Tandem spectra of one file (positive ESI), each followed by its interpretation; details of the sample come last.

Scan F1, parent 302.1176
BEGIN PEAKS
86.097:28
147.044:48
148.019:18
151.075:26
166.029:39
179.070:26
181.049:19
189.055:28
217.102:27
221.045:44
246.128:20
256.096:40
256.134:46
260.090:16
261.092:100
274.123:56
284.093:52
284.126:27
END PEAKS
Losses from the precursor: CO to 274.123. Low-mass fragments fit 86.097 C5H12N+. Possible markers: 86.097 (leucine or isoleucine immonium). Observed at 11.4 min.

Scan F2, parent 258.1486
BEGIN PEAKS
86.097:3 "C5H12N+"
96.081:7 "C6H10N+"
107.050:4 "C7H7O+"
109.029:3 "C6H5O2+"
126.055:6 "C6H8NO2+"
143.058:12
159.081:3 "C11H11O+ (C5H9NO lost)"
164.108:24 "C10H14NO+ (C6H6O lost)"
187.076:6 "C12H11O2+ (C4H9N lost)"
188.084:4 "C12H12O2+•"
188.106:3
212.129:7
216.103:6 "C13H14NO2+ (C3H6 lost)"
217.085:3
230.119:11 "C14H16NO2+ (C2H4 lost)"
230.155:8 "C15H20NO+ (CO lost)"
240.125:4
258.149:100 "C16H20NO2+ precursor"
END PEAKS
Tentative composition C16H20NO2+. Confidence 0.89. Observed at 11.4 min.

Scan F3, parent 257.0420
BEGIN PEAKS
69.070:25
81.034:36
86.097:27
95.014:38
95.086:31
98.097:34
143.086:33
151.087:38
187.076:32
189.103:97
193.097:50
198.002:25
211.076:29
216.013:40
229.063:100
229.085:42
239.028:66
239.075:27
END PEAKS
Low-mass fragments fit 95.014 C5H3O2+, 81.034 C5H5O+, 69.070 C5H9+. Observed at 11.4 min.

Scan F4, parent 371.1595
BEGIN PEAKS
69.070:8 "C5H9+"
81.070:9 "C6H9+"
86.097:10 "C5H12N+"
95.086:11 "C7H11+"
109.102:9 "C8H13+"
135.117:9 "C10H15+"
147.117:14 "C11H15+"
148.121:10
161.133:15 "C12H17+"
177.054:11
178.087:8 "C10H12NO2+"
268.122:54 "C16H16N2O2+•"
304.112:9
311.140:100 "C18H19N2O3+ (C2H4O2 lost)"
325.158:10
348.100:17
353.200:30
371.159:69 "C20H23N2O5+ precursor"
END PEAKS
Tentative composition C20H23N2O5+. Confidence 0.57. Observed at 11.4 min.

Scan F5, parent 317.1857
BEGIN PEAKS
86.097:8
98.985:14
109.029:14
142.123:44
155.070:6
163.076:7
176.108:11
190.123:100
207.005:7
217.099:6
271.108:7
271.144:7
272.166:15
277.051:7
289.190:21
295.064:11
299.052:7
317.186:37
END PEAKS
Losses from the precursor: CH3NO to 272.166. Low-mass fragments fit 142.123 C8H16NO+, 109.029 C6H5O2+, 86.097 C5H12N+. Formula candidates: C18H25N2O3+ (score 0.46, explains 58%). Observed at 11.4 min.

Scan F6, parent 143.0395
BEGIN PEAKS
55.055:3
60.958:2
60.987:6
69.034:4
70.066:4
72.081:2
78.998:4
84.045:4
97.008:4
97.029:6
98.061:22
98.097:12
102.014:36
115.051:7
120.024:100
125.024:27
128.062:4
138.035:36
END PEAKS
Low-mass fragments fit 98.061 C5H8NO+. Observed at 11.4 min.

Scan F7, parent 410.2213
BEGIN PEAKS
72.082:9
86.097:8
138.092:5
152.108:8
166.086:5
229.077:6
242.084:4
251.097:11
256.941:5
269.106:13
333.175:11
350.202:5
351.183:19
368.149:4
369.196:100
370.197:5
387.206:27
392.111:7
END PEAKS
Low-mass fragments fit 152.108 C9H14NO+, 86.097 C5H12N+, 72.082 C4H10N+. Observed at 11.4 min.

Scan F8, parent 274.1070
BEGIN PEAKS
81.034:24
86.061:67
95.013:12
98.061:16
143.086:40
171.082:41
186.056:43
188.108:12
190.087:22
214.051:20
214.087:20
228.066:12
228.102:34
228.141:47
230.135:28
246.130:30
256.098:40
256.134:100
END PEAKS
Losses from the precursor: H2O to 256.098, CH2O2 to 228.102, C2H4O2 to 214.087, C3H2O3 to 188.108. Low-mass fragments fit 143.086 C11H11+, 98.061 C5H8NO+, 95.013 C5H3O2+, 86.061 C4H8NO+, 81.034 C5H5O+. Observed at 11.4 min.

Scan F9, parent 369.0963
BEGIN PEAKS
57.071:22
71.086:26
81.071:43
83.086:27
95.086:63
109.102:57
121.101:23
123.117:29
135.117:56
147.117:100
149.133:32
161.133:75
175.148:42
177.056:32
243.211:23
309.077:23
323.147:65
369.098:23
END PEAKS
Losses from the precursor: C2H4O2 to 309.077. Low-mass fragments fit 161.133 C12H17+, 149.133 C11H17+, 147.117 C11H15+, 123.117 C9H15+, 121.101 C9H13+, 109.102 C8H13+, 95.086 C7H11+, 83.086 C6H11+, 81.071 C6H9+, 71.086 C5H11+, 57.071 C4H9+. Observed at 11.4 min.

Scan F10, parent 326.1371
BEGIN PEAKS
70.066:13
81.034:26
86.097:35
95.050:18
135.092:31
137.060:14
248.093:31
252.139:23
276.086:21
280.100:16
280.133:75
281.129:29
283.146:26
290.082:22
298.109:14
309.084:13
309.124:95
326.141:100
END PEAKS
Losses from the precursor: CH2O2 to 280.133, C2H2O3 to 252.139. Low-mass fragments fit 135.092 C8H11N2+, 95.050 C6H7O+, 81.034 C5H5O+. Observed at 11.4 min.

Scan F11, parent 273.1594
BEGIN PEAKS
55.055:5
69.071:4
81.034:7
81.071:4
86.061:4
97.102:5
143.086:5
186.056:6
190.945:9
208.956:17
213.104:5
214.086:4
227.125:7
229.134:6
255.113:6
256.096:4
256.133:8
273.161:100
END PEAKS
Losses from the precursor: NH3 to 256.133, C3H9N to 214.086. Low-mass fragments fit 143.086 C11H11+, 97.102 C7H13+, 86.061 C4H8NO+, 81.071 C6H9+, 81.034 C5H5O+, 69.071 C5H9+. Observed at 11.4 min.

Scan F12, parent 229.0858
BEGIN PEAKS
81.034:26 "C5H5O+"
139.087:2
141.070:4 "C11H9+ (C3H4O3 lost)"
151.087:22
153.070:4
155.086:30 "C12H11+ (C2H2O3 lost)"
165.070:6 "C13H9+ (CH2O2 + H2O lost)"
165.103:3
175.087:2
181.098:2
183.081:100 "C13H11O+ (CH2O2 lost)"
184.085:3
193.097:17
202.086:3
211.076:69 "C14H11O2+ (H2O lost)"
211.109:7
212.077:3
229.088:3 "C14H13O3+ precursor"
END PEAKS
Ion C14H13O3+, likely [M+H]+ of C14H12O3; structure open. Confidence 0.87. Observed at 11.4 min.

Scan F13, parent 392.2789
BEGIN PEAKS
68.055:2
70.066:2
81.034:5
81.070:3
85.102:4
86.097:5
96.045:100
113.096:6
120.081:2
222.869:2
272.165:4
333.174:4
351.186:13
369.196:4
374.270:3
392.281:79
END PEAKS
Formula candidates: C23H38NO4+ (score 0.91, explains 53%). Top candidate: [M+H]+ of C23H37NO4. Under C23H38NO4+: fragment formulas: 113.096 C7H13O+, 96.045 C5H6NO+, 86.097 C5H12N+, 81.034 C5H5O+. Observed at 11.4 min.

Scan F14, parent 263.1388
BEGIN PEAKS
70.066:44 "C4H8N+"
81.070:14 "C6H9+"
94.029:13 "C5H4NO+"
95.086:17 "C7H11+"
108.045:30 "C6H6NO+"
109.101:13 "C8H13+"
121.066:15 "C8H9O+"
175.076:17 "C11H11O2+ (C3H8N2O lost)"
177.103:18 "C10H13N2O+ (C4H6O2 lost)"
178.087:14 "C10H12NO2+ (C4H7NO lost)"
199.065:19
203.070:18 "C12H11O3+ (C2H8N2 lost)"
204.127:14 "C12H16N2O+•"
217.134:13 "C13H17N2O+ (CH2O2 lost)"
219.113:21 "C12H15N2O2+ (C2H4O lost)"
219.150:62 "C13H19N2O+ (CO2 lost)"
221.118:13 "C13H17O3+ (CH2N2 lost)"
263.139:100 "C14H19N2O3+ precursor"
END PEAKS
Ion C14H19N2O3+, likely [M+H]+ of C14H18N2O3; structure open. Confidence 0.73. Observed at 11.4 min.

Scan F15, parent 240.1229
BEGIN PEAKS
69.071:2 "C5H9+"
81.034:2 "C5H5O+"
109.029:2 "C6H5O2+"
111.045:2 "C6H7O2+"
126.056:12 "C6H8NO2+"
137.096:3 "C9H13O+"
140.034:3 "C6H6NO3+"
182.119:2 "C10H16NO2+ (C2H2O2 lost)"
194.081:2 "C10H12NO3+ (C2H6O lost)"
194.118:17 "C11H16NO2+ (CH2O2 lost)"
194.154:4
212.129:1 "C11H18NO3+ (CO lost)"
217.101:2
222.078:2
222.114:5 "C12H16NO3+ (H2O lost)"
222.150:6
223.108:2
240.124:100 "C12H18NO4+ precursor"
END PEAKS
Ion C12H18NO4+, likely [M+H]+ of C12H17NO4; structure open. Confidence 0.89. Observed at 11.4 min.

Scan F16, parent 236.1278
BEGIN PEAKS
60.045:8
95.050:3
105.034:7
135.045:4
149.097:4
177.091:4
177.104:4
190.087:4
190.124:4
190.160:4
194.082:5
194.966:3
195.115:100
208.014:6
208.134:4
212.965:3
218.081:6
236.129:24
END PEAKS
The ion is C13H18NO3+. This ion alone may not settle the call. Some main peaks are unassigned, so the spectrum may be mixed. Observed at 11.4 min.

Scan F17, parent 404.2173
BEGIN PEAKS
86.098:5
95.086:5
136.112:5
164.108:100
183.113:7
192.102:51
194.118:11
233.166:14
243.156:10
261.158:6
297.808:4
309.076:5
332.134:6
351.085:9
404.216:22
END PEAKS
Low-mass fragments fit 164.108 C10H14NO+. Formula candidates: C21H30N3O5+ (score 0.30, explains 59%). Observed at 11.4 min.

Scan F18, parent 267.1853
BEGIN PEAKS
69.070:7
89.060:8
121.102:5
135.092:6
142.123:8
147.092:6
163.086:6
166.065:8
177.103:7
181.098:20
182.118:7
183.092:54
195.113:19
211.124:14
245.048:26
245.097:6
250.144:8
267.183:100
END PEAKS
Losses from the precursor: C4H8 to 211.124. Low-mass fragments fit 147.092 C9H11N2+, 135.092 C8H11N2+, 121.102 C9H13+, 89.060 C4H9O2+, 69.070 C5H9+. Observed at 11.4 min.

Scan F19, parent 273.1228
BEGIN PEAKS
81.034:15 "C5H5O+"
86.097:11 "C5H12N+"
97.102:12 "C7H13+"
107.086:10 "C8H11+"
109.030:11 "C6H5O2+"
186.056:11 "C11H8NO2+ (C4H9NO lost)"
190.945:18
208.956:38
213.104:25 "C13H13N2O+ (C2H4O2 lost)"
214.087:10 "C13H12NO2+ (C2H5NO lost)"
227.126:20
228.101:11
229.135:32 "C14H17N2O+ (CO2 lost)"
230.136:10
255.113:16 "C15H15N2O2+ (H2O lost)"
255.176:10
256.113:18
273.125:100 "C15H17N2O3+ precursor"
END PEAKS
Tentative composition C15H17N2O3+. A better scan would help confirm this. Confidence 0.77. Observed at 11.4 min.

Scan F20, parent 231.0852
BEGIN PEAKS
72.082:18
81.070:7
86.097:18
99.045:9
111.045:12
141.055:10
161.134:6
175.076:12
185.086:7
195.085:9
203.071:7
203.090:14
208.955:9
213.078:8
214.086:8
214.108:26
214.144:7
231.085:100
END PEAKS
Losses from the precursor: C5H8O4 to 99.045. Low-mass fragments fit 111.045 C6H7O2+, 99.045 C5H7O2+, 81.070 C6H9+, 72.082 C4H10N+. Observed at 11.4 min.

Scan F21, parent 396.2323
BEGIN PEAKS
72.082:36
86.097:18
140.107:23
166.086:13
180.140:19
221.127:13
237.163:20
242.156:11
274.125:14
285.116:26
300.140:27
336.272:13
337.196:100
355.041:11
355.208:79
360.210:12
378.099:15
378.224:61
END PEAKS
Losses from the precursor: H2O to 378.224. Formula candidates: C28H30NO+ (score 0.95, explains 58%). Top candidate: [M+H]+ of C28H29NO. Under C28H30NO+: assigned ions: 378.224 C28H28N+, 355.208 C26H27O+, 337.196 C26H25+, 300.140 C21H18NO+, 274.125 C19H16NO+, 242.156 C16H20NO+, 180.140 C11H18NO+, 140.107 C8H14NO+, 86.097 C5H12N+, 72.082 C4H10N+. Observed at 11.4 min.

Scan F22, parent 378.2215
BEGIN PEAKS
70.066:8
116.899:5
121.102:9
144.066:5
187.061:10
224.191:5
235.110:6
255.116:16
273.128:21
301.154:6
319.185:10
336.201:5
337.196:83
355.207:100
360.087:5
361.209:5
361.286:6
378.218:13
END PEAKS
Low-mass fragments fit 121.102 C9H13+, 70.066 C4H8N+. Observed at 11.4 min.

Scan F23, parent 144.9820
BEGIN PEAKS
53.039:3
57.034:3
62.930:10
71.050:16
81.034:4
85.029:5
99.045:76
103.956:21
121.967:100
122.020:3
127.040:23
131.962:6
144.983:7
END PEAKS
Likely inorganic or metal-containing ion. A better scan would help confirm this. Confidence 0.78. Observed at 11.4 min.

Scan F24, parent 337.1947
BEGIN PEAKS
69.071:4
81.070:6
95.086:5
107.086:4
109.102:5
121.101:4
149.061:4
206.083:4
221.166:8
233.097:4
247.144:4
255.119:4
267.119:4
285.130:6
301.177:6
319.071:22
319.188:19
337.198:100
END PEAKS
Low-mass fragments fit 121.101 C9H13+, 109.102 C8H13+, 107.086 C8H11+, 95.086 C7H11+, 81.070 C6H9+, 69.071 C5H9+. Observed at 11.5 min.

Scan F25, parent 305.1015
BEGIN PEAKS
95.049:4
95.086:7 "C7H11+"
109.029:50 "C6H5O2+"
109.102:6 "C8H13+"
123.117:4
134.060:4
137.060:5 "C8H9O2+"
180.102:4
181.050:8 "C9H9O4+"
205.050:69 "C11H9O4+"
214.123:20
223.061:100 "C11H11O5+ (C5H6O lost)"
224.064:4
245.081:10 "C14H13O4+ (C2H4O2 lost)"
258.149:5
259.153:69
260.129:16
305.104:23 "C16H17O6+ precursor"
END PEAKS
Ion C16H17O6+, likely [M+H]+ of C16H16O6; structure open. Confidence 0.85. Observed at 11.5 min.

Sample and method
Source given for the study: cereal vinegar sediment (food)
MS platform: Q Exactive HF-X
Study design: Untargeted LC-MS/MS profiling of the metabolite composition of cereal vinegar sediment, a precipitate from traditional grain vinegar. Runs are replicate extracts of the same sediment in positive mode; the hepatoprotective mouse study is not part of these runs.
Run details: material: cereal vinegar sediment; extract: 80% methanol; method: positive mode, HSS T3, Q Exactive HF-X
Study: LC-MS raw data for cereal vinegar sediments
Keywords: cereal vinegar sediment, LC-MS
